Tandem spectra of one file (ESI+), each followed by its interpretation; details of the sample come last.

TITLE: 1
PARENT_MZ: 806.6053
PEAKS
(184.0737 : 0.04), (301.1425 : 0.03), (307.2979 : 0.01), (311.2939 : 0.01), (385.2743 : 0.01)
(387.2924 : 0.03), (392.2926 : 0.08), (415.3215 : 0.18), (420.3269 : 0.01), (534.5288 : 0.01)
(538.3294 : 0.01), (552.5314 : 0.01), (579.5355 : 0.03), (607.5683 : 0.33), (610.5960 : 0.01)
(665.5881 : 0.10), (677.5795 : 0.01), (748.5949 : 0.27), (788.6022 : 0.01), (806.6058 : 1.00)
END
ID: Best ion formula, uncertain: C47H85NO7P+. Estimated probability 0.61. RT 7.8 min.
Assigned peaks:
- m/z 184.0737 C5H15NO4P+
- m/z 392.2926 C20H43NO4P+
- m/z 415.3215 C27H43O3+
- m/z 538.3294 C29H49NO6P+
- m/z 579.5355 C37H71O4+
- m/z 607.5683 C39H75O4+
- m/z 610.5960 C42H76NO+
- m/z 665.5881 C45H77O3+
- m/z 806.6058 C47H85NO7P+ (precursor)

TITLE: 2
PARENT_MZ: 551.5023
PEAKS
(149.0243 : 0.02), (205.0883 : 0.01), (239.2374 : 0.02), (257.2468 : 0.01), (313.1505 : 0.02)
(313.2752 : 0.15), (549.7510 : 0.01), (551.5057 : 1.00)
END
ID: Best ion formula, uncertain: C35H67O4+. RT 7.9 min.
Assigned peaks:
- m/z 239.2374 C16H31O+
- m/z 313.2752 C19H37O3+
- m/z 551.5057 C35H67O4+ (precursor)

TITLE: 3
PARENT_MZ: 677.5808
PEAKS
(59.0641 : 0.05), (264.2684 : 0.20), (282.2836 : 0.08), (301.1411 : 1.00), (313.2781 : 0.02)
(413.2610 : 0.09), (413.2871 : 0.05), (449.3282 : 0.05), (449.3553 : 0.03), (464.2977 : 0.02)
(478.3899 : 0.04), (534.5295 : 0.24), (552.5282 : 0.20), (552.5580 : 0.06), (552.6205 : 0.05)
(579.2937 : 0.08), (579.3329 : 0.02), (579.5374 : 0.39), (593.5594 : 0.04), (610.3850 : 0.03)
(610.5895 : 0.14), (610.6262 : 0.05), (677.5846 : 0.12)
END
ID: Best ion formula, uncertain: C41H77N2O5+. Another ion of the same compound would help confirm this. RT 7.8 min.

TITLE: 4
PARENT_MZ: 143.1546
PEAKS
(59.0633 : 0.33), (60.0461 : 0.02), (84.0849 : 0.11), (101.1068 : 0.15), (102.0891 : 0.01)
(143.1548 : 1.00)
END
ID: Likely formula C8H18N2 ([M+H]+, ion C8H19N2+). RT 7.8 min.

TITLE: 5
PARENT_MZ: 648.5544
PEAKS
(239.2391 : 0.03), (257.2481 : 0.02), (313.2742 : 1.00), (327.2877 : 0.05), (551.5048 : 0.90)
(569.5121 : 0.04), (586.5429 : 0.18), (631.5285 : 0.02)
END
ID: Best ion formula, uncertain: C40H74NO5+. RT 7.8 min.
Assigned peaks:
- m/z 313.2742 C19H37O3+
- m/z 551.5048 C35H67O4+

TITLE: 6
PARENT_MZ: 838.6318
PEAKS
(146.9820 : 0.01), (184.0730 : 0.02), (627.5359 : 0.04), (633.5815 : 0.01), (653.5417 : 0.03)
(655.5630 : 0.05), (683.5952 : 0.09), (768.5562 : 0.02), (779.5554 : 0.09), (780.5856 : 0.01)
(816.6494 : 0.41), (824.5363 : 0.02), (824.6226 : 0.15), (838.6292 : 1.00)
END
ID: Best ion formula, uncertain: C46H90NNaO8P+. RT 7.7 min.

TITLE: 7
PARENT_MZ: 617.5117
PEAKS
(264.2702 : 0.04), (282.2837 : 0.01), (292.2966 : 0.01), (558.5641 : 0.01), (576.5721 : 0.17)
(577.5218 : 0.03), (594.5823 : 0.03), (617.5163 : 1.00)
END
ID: Best ion formula, uncertain: C37H70NaO5+. RT 8.0 min.

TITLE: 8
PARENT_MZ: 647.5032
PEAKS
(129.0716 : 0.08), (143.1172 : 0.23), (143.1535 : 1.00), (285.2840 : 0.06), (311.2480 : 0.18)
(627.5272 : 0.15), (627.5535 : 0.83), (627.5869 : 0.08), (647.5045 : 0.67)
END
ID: Best ion formula, uncertain: C41H68NaO4+. Another ion of the same compound would help confirm this. Much of the strong signal is not assigned to this ion. RT 7.8 min.

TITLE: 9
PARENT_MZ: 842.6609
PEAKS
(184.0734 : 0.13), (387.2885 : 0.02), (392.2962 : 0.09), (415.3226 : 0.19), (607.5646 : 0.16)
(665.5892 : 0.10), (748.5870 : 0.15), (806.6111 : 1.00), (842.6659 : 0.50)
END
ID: Best ion formula, uncertain: C48H93NO8P+. This scan alone may not settle the call. RT 7.8 min.

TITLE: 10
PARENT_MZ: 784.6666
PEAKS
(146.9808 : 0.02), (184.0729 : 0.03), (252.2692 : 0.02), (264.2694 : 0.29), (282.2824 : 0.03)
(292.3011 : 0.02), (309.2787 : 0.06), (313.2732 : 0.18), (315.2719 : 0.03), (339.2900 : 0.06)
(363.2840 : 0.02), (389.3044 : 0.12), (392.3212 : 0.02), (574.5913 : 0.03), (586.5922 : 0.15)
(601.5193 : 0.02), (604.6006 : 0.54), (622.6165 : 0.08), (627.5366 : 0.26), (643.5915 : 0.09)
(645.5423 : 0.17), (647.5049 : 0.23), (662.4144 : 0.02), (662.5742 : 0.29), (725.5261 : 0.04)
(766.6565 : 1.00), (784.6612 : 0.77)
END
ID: Neutral losses: H2O to 766.6565, C6H12O6 to 604.6006. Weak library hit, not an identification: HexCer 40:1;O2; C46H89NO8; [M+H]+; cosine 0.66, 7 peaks. RT 7.8 min.

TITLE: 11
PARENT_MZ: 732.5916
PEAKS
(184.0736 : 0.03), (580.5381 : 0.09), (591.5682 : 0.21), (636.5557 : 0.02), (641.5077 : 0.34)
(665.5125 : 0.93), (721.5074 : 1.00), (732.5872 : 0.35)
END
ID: Composition C41H83NO7P+; not identified further. RT 7.7 min.

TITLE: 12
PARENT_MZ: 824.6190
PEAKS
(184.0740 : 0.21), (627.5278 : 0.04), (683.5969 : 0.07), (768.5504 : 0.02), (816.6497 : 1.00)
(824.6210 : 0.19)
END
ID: Best ion formula, uncertain: C47H87NO8P+. Much of the strong signal is not assigned to this ion. RT 7.7 min.

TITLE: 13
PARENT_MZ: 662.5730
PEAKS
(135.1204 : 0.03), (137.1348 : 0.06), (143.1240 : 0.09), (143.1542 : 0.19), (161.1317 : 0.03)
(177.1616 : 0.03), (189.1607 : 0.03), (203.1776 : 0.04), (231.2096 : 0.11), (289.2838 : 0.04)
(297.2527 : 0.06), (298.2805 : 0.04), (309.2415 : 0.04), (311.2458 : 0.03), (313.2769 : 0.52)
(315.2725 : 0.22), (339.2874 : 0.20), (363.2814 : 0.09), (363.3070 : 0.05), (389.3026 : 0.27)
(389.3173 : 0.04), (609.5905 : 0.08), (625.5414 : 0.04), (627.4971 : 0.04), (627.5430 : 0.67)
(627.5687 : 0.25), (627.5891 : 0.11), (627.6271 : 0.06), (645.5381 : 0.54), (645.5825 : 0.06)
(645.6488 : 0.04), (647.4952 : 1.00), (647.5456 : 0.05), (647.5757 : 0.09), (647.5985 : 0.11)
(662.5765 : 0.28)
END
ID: Best ion formula, uncertain: C41H76NO5+. This scan alone may not settle the call. RT 7.8 min.

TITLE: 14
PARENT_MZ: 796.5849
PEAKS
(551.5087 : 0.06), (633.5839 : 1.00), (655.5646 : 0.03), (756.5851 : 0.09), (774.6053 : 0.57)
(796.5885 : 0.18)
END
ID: Likely formula C43H84NO8P ([M+Na]+, ion C43H84NNaO8P+). Class: Glycerophospholipids. Estimated probability 0.83. RT 7.8 min.
Assigned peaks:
- m/z 551.5087 C35H67O4+
- m/z 796.5885 C43H84NNaO8P+ (precursor)

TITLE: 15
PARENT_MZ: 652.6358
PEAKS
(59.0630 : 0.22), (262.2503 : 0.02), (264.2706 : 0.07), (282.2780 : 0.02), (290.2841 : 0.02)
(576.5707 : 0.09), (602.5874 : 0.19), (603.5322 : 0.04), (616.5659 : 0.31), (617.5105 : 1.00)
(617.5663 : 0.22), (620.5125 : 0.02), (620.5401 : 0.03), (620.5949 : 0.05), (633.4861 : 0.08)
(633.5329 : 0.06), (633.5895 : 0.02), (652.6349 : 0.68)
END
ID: Reads as inorganic or metal-containing ion. Estimated probability 0.80. RT 8.0 min.

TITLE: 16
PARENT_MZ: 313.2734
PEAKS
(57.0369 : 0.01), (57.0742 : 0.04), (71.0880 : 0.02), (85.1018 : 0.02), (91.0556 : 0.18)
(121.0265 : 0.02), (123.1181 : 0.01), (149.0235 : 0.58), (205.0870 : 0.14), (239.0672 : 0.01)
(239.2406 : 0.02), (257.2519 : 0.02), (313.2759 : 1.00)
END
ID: Best ion formula, uncertain: C19H37O3+. May be an in-source fragment. RT 7.9 min.

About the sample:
Sample origin: Mus musculus
Method: QTOF positive mode
Time: 1 year old
Sex: female
Material: retinal tissue
Project: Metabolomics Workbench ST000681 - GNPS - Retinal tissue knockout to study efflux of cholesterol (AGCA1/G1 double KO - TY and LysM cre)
